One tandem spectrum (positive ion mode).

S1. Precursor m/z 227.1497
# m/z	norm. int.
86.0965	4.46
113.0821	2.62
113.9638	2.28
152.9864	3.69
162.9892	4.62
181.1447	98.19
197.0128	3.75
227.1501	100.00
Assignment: Tentative composition C10H19N4O2+. Estimated probability 0.55. Observed at 164 s.
Peak assignments: 86.0965 C5H12N+ (C5H7N3O2 lost); 181.1447 C9H17N4+ (CH2O2 lost); 227.1501 C10H19N4O2+ precursor

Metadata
Source: Felis chaus
Instrument: Q Exactive
Material: feces
Method: LC-MS/MS, Q Exactive, DDA
Extract: 50% methanol
Study: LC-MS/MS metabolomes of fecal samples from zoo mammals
